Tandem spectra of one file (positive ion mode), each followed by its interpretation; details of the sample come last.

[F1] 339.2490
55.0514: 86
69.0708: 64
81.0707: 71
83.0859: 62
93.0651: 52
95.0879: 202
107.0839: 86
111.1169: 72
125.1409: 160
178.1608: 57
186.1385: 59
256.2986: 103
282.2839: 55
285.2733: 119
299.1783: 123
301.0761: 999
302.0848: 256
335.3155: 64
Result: Not annotated. Retention time: 8.6 min.

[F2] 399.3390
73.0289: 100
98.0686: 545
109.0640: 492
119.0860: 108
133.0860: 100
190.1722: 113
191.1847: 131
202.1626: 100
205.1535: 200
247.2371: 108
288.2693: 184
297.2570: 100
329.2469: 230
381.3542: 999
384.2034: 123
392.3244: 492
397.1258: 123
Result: No annotation. Retention time: 8.5 min.

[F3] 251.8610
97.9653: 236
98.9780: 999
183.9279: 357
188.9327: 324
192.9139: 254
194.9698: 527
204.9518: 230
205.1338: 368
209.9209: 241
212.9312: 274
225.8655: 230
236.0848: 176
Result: Reads as inorganic or metal-containing ion. Retention time: 8.9 min.

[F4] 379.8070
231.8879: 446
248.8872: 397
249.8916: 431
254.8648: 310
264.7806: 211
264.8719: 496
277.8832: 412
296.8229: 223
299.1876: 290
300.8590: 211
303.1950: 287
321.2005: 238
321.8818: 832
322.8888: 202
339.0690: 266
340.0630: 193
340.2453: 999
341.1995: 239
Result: Reads as inorganic or metal-containing ion. Retention time: 8.8 min.

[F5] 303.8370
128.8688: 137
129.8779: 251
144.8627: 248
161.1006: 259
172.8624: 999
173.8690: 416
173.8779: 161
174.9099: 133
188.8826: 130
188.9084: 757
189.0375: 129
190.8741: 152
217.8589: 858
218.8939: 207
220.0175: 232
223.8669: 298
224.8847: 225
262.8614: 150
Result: Reads as inorganic or metal-containing ion. Retention time: 8.8 min.

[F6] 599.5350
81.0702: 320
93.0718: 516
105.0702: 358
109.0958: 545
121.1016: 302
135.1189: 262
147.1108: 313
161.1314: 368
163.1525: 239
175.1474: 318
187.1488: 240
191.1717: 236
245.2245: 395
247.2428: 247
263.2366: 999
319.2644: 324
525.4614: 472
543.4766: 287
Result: No confident match or formula. Retention time: 8.5 min.

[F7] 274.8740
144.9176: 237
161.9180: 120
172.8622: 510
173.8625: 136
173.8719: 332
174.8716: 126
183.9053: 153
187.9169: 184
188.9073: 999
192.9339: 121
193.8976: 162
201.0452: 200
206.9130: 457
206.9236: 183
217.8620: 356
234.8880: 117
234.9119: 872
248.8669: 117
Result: Reads as inorganic or metal-containing ion. Retention time: 8.8 min.

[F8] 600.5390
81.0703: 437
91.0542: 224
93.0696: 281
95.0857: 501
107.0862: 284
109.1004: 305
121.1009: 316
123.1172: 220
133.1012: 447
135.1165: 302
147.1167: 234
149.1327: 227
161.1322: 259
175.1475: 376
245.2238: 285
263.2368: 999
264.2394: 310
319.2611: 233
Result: Formula candidates: C39H70NO3+ 0.39. Retention time: 8.6 min.

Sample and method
Source given for the study: Lecanicillium psalliotae
Mass spectrometer: Xevo TQ MS
Study design: Pure cultures of the hyperparasitic fungus Lecanicillium psalliotae were grown on different solid substrates (oats, brown rice, white rice, coffee) to compare their metabolite profiles. Runs include blanks and a pooled QC.
Run details: strain: H35
Study: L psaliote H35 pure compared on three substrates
